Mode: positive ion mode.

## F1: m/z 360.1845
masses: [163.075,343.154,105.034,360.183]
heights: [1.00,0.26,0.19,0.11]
ion: ["C10H11O2+ (C10H15NO3 lost)","C20H23O5+ (NH3 lost)","C7H5O+","precursor"]
Best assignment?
[M+NH4]+ of C20H22O5; a weak lead is Di(propylene glycol) dibenzoate, CC(COCC(C)OC(=O)c1ccccc1)OC(=O)c1ccccc1 or something close to it. RT 60 s.
Candidates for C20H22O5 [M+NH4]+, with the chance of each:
  Di(propylene glycol) dibenzoate, CC(COCC(C)OC(=O)c1ccccc1)OC(=O)c1ccccc1, p=0.40
  3-(3-benzoyloxypropoxy)propyl benzoate, O=C(OCCCOCCCOC(=O)c1ccccc1)c1ccccc1, p=0.08
  2-(2-benzoyloxypropoxy)propyl benzoate, CC(COC(=O)c1ccccc1)OCC(C)OC(=O)c1ccccc1, p=0.04
  2-(1-benzoyloxypropan-2-yloxy)propyl benzoate, CC(COC(=O)c1ccccc1)OC(C)COC(=O)c1ccccc1, p=0.03
  not listed, p=0.45

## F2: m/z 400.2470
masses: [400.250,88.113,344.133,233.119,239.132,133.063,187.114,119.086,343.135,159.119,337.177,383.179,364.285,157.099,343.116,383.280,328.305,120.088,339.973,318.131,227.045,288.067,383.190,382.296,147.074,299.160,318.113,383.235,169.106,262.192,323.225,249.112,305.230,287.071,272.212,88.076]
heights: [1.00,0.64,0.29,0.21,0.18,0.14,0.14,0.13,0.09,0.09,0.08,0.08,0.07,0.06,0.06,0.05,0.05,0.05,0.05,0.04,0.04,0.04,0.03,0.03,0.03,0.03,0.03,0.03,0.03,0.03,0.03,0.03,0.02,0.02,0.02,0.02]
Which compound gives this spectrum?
By mass alone: 119.086 C9H11+, 88.113 C5H14N+. RT 60 s.

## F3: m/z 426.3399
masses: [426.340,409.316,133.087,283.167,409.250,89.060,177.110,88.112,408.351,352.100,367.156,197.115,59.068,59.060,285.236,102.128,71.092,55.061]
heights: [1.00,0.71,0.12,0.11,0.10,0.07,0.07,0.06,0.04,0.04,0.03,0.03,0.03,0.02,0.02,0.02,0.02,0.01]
ion: ["precursor","C21H45O7+ (NH3 lost)","C6H13O3+",null,null,"C4H9O2+",null,null,null,null,null,null,null,null,null,null,null,null]
What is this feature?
Ion formula probably C21H48NO7+. A better scan would help confirm this. RT 60 s.
Candidates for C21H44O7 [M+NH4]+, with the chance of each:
  CCCCCCCCCOCCOCCOCCOCCOCCOCCO, p=0.37
  not listed, p=0.63

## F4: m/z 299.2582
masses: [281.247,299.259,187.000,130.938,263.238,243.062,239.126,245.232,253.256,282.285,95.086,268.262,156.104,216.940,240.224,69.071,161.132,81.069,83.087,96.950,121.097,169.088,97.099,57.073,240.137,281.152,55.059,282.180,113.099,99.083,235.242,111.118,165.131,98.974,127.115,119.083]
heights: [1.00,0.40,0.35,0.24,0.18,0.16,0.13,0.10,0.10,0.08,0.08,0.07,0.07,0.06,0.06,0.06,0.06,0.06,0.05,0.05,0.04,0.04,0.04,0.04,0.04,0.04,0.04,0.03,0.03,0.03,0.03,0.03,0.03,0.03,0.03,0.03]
ion: ["C18H33O2+ (H2O lost)","precursor",null,null,"C18H31O+ (2 H2O lost)",null,null,null,null,null,"C7H11+",null,null,null,null,"C5H9+","C12H17+ (C6H18O3 lost)","C6H9+","C6H11+",null,null,null,null,null,null,null,null,null,null,null,null,null,null,null,null,null]
Annotation?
Ion formula C18H35O3+; adduct and structure open. A better scan would help confirm this. RT 61 s.
Candidates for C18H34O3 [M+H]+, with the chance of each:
  FA 18:1+1O, CCCCCCCCC1OC1CCCCCCCC(=O)O, p=0.25
  10-Oxooctadecanoic acid, CCCCCCCCC(=O)CCCCCCCCC(=O)O, p=0.07
  6-keto stearic acid, CCCCCCCCCCCCC(=O)CCCCC(=O)O, p=0.03
  not listed, p=0.65

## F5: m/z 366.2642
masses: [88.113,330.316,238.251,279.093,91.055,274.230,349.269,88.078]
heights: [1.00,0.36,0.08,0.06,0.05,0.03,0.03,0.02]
ion: ["C5H14N+",null,"C16H32N+ (C5H4O4 lost)",null,"C7H7+",null,null,null]
What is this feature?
Ion formula probably C21H36NO4+. RT 62 s.

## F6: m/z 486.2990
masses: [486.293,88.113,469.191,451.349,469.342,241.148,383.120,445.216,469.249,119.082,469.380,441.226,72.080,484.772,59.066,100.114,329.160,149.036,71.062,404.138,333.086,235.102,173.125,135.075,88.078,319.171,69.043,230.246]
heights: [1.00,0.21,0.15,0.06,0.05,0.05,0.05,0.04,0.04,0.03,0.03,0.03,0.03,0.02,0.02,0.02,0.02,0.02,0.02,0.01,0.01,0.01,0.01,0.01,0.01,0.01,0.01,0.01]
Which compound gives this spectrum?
By mass alone: 88.113 C5H14N+, 72.080 C4H10N+. RT 63 s.

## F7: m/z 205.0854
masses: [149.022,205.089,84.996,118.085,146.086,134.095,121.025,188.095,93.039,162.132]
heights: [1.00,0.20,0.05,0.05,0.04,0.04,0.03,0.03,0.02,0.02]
ion: ["C8H5O3+ (piece *C(=O)c1ccccc1C(=O)O)",null,null,null,null,null,null,null,null,null]
Best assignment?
[M+H-H2O]+ of C12H14O4, probably Monobutyl phthalate, CCCCOC(=O)c1ccccc1C(=O)O. Class: Benzene and substituted derivatives. A better scan would help confirm this. RT 64 s.
Candidates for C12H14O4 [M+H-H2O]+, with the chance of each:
  Monobutyl phthalate, CCCCOC(=O)c1ccccc1C(=O)O, p=0.71
  not listed, p=0.29

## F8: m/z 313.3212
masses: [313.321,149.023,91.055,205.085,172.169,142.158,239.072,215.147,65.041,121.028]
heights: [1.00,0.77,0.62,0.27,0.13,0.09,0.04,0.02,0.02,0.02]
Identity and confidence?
Ion C19H41N2O+, likely [M+H]+ of C19H40N2O; structure open. RT 64 s.

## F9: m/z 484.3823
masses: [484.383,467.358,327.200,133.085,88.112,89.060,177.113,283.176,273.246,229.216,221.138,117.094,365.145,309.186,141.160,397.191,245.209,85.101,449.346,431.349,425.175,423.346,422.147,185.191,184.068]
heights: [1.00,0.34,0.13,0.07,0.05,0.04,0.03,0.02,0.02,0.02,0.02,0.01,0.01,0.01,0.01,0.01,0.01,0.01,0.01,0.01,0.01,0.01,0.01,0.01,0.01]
ion: ["precursor","C24H51O8+ (NH3 lost)","C14H31O8+ (C10H23N lost)","C6H13O3+",null,"C4H9O2+","C8H17O4+","C12H27O7+",null,"C14H29O2+","C10H21O5+",null,null,null,null,null,null,null,null,null,null,null,null,null,null]
Identity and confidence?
[M+NH4]+ of C24H50O8; a weak lead is CCCCCCCCCCOCCOCCOCCOCCOCCOCCOCCO or something close to it. Class: Organooxygen compounds. RT 65 s.
Candidates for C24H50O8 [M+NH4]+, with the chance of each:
  CCCCCCCCCCOCCOCCOCCOCCOCCOCCOCCO, p=0.56
  CC(C)CCCCCCCOCCOCCOCCOCCOCCOCCOCCO, p=0.06
  not listed, p=0.38

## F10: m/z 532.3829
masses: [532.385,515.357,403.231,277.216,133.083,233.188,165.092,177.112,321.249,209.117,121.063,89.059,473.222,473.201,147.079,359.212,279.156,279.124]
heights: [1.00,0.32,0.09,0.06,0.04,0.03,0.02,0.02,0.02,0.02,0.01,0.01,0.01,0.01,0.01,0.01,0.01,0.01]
ion: ["precursor","C28H51O8+ (NH3 lost)","C20H35O8+ (piece *c1ccc(OCCOCCOCCOCCOCCOCCOCCO)cc1)","C18H29O2+ (piece *CCOCCOc1ccc(C(C)(C)CC(C)(C)C)cc1)",null,null,"C10H13O2+",null,null,"C12H17O3+",null,null,null,null,null,null,null,null]
Best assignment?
[M+NH4]+ of C28H50O8, probably CC(C)(C)CC(C)(C)c1ccc(OCCOCCOCCOCCOCCOCCOCCO)cc1. Class: Benzene and substituted derivatives. RT 65 s.
Candidates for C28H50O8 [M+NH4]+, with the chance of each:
  CC(C)(C)CC(C)(C)c1ccc(OCCOCCOCCOCCOCCOCCOCCO)cc1, p=0.72
  CCCCCC(C)(C)c1ccc(OCCOCCOCCOCCOCCOCCOCCO)cc1, p=0.03
  not listed, p=0.25

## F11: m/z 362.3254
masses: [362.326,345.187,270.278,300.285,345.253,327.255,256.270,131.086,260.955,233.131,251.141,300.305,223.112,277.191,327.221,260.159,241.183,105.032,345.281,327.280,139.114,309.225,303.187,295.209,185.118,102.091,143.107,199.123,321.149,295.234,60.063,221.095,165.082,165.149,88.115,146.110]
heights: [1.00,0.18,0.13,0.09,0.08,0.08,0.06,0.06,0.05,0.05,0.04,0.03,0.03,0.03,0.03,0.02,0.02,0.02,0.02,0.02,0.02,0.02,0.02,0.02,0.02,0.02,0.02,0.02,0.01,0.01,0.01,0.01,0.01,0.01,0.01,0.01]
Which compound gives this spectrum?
Ion formula probably C20H44NO4+. A better scan would help confirm this. RT 67 s.

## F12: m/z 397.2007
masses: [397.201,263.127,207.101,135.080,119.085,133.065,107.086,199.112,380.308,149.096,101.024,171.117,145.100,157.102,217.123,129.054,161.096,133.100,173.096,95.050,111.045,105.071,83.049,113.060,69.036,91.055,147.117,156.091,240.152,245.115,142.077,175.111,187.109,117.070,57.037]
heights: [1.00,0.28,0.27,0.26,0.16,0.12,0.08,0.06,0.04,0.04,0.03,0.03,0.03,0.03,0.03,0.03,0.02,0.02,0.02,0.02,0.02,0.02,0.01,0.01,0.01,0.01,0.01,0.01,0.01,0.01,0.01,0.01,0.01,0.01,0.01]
ion: ["precursor","C15H19O4+ (C9H10O lost)","C12H15O3+ (C12H14O2 lost)","C9H11O+","C9H11+","C9H9O+","C8H11+","C14H15O+ (C10H14O4 lost)",null,"C10H13O+","C4H5O3+","C13H15+","C11H13+","C12H13+","C14H17O2+ (C10H12O3 lost)","C6H9O3+","C11H13O+","C10H13+","C12H13O+","C6H7O+","C6H7O2+",null,null,null,null,null,null,null,null,null,null,null,null,null,null]
Best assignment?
Ion formula probably C24H29O5+. RT 67 s.
Candidates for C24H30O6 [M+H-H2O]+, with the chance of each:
  Dimethyldibenzylidene sorbitol, Cc1ccc(C2OC3COC(c4ccc(C)c(C)c4)OC3C(C(O)CO)O2)cc1C, p=0.10
  Cc1cc(C)cc(C2OC3COC(c4cc(C)cc(C)c4)OC3C(C(O)CO)O2)c1, p=0.03
  not listed, p=0.87

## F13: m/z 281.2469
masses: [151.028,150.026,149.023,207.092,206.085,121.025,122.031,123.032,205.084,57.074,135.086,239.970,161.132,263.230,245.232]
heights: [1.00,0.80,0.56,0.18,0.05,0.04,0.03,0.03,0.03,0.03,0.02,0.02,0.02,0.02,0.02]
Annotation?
Ion formula probably C18H33O2+. This ion alone may not settle the call. Much of the strong signal is not assigned to this ion. RT 69 s.

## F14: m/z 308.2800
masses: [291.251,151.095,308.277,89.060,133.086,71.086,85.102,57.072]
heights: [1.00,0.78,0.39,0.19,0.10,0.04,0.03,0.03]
ion: ["C16H35O4+ (NH3 lost)","C6H15O4+ (C10H23N lost)","precursor",null,null,null,null,null]
Which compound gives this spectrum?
Ion formula probably C16H38NO4+. RT 69 s.
Candidates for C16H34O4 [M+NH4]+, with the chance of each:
  2-[2-(2-decoxyethoxy)ethoxy]ethanol, CCCCCCCCCCOCCOCCOCCO, p=0.20
  2-[2-[2-(3-methylnonoxy)ethoxy]ethoxy]ethanol, CCCCCCC(C)CCOCCOCCOCCO, p=0.04
  2-[2-[2-(8-methylnonoxy)ethoxy]ethoxy]ethanol, CC(C)CCCCCCCOCCOCCOCCO, p=0.04
  2-[2-[2-(2-methylnonoxy)ethoxy]ethoxy]ethanol, CCCCCCCC(C)COCCOCCOCCO, p=0.03
  not listed, p=0.69

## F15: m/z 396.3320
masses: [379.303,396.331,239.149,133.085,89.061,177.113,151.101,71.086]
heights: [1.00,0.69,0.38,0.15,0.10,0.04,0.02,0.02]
ion: ["C20H43O6+ (NH3 lost)","precursor","C10H23O6+ (C10H23N lost)","C6H13O3+","C4H9O2+","C8H17O4+",null,null]
Best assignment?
[M+NH4]+ of C20H42O6; a weak lead is 2-[2-[2-[2-(2-decoxyethoxy)ethoxy]ethoxy]ethoxy]ethanol, CCCCCCCCCCOCCOCCOCCOCCOCCO or something close to it. Class: Organooxygen compounds. RT 70 s.
Candidates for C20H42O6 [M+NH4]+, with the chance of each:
  2-[2-[2-[2-(2-decoxyethoxy)ethoxy]ethoxy]ethoxy]ethanol, CCCCCCCCCCOCCOCCOCCOCCOCCO, p=0.35
  CC(C)CCCCCCCOCCOCCOCCOCCOCCO, p=0.11
  CCCCCCC(C)CCOCCOCCOCCOCCOCCO, p=0.05
  CCCCC(C)CCCCOCCOCCOCCOCCOCCO, p=0.05
  CCCCCCCC(C)COCCOCCOCCOCCOCCO, p=0.05
  not listed, p=0.39

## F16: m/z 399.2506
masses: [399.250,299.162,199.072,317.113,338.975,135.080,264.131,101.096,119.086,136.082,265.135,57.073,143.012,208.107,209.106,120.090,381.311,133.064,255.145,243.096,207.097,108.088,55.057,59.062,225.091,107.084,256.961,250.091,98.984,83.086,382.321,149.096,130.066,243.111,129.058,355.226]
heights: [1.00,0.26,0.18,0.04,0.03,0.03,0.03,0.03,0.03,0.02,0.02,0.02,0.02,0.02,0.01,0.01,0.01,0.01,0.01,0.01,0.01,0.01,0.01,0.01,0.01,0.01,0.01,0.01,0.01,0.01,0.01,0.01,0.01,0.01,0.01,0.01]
ion: ["precursor","C12H28O6P+ (C6H12O lost)","C6H16O5P+",null,null,"C9H11O+",null,"C6H13O+","C9H11+",null,null,null,null,null,null,null,null,"C9H9O+",null,null,null,null,null,null,null,null,null,null,null,null,null,null,null,null,null,null]
Identity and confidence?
[M+H]+ of C18H39O7P; best candidate, uncertain: Tri(butoxyethyl)phosphate, CCCCOCCOP(=O)(OCCOCCCC)OCCOCCCC. Class: Organic phosphoric acids and derivatives. RT 70 s.
Candidates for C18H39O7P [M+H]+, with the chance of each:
  Tri(butoxyethyl)phosphate, CCCCOCCOP(=O)(OCCOCCCC)OCCOCCCC, p=0.65
  tris[1-(2-methylpropoxy)ethyl] phosphate, CC(C)COC(C)OP(=O)(OC(C)OCC(C)C)OC(C)OCC(C)C, p=0.10
  not listed, p=0.25

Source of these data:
Sample metadata: method: positive mode QTOF lipidomics; run type: pooled QC
Data set: Metabolomics Workbench ST000678 - GNPS - Functional genomics study on Non Alcoholic fatty liver disease (NAFLD)
Tags: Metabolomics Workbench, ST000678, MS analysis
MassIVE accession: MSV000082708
